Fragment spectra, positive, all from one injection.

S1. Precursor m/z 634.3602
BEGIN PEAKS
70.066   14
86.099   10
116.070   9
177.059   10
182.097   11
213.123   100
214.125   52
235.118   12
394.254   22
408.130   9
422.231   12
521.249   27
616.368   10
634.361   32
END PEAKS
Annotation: Best ion formula, uncertain: C31H49N6O8+. What was isolated is the M+1 isotope of that ion. Confidence 0.72. Retention 12.6 min.

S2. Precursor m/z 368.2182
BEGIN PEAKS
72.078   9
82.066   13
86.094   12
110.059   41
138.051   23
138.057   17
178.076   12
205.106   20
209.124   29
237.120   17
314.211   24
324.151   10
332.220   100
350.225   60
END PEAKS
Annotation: By mass alone: 82.066 C5H8N+. Retention 12.6 min.

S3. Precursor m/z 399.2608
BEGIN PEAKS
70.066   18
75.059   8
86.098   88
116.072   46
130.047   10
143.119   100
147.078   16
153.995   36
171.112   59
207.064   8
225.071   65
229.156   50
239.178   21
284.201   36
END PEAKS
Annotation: C19H35N4O5+; most likely C19H34N4O5 as [M+H]+. No structure assigned. This scan alone may not settle the call. Confidence 0.85. Retention 12.6 min.
Peak assignments: 70.066 C4H8N+; 116.072 C5H10NO2+; 143.119 C7H15N2O+; 229.156 C11H21N2O3+; 239.178 C13H23N2O2+; 284.201 C17H24N4+•
Candidates for C19H34N4O5 [M+H]+, with the chance of each: CCC(C)C(NC(=O)CN)C(=O)NC(C(=O)N1CCCC1C(=O)O)C(C)CC (in silico): 0.06; CCC(C)C(NC(=O)CN)C(=O)NC(CC(C)C)C(=O)N1CCCC1C(=O)O (in silico): 0.05; not listed: 0.89

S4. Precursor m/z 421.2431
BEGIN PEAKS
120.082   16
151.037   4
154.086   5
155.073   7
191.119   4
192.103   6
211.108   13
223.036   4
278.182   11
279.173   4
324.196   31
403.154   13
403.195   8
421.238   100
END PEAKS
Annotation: By mass alone: 120.082 C8H10N+. Commonly read as 120.082 (phenylalanine immonium), though other structures fit. Retention 12.6 min.

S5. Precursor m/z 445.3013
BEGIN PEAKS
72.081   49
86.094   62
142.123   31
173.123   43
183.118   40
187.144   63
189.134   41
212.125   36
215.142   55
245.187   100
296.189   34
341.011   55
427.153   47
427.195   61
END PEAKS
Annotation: Best ion formula, uncertain: C21H41N4O6+. Confidence 0.57. Retention 12.6 min.
Peak assignments: 72.081 C4H10N+; 142.123 C8H16NO+; 183.118 C14H15+; 187.144 C9H19N2O2+; 212.125 C6H18N3O5+; 215.142 C13H17N3+•; 245.187 C12H25N2O3+; 296.189 C19H24N2O+•

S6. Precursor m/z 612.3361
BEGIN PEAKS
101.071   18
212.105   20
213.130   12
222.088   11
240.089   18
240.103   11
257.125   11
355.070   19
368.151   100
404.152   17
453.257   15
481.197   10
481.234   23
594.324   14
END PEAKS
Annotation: By mass alone: 101.071 C4H9N2O+. Retention 12.6 min.

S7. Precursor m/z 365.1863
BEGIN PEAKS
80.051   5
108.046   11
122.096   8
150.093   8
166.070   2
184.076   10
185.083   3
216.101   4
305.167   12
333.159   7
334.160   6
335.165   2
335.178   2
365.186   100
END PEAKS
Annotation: Losses from the precursor: CH2O to 335.178, C2H4O2 to 305.167. By mass alone: 122.096 C8H12N+, 108.046 C6H6NO+, 80.051 C5H6N+. Candidate ion formulas, none certain: C22H25N2O3+ (74% of fragment height). Retention 12.6 min.

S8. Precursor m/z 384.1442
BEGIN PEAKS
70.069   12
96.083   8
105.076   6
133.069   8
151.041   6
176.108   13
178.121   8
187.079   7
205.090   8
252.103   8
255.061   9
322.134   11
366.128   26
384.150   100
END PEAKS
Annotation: Losses from the precursor: C5H8O4 to 252.103. Retention 12.6 min.

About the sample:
Source given for the study: vinegar
Instrument: Agilent 5977B,  TripleTOF5600
Material: commercial vinegar
Study: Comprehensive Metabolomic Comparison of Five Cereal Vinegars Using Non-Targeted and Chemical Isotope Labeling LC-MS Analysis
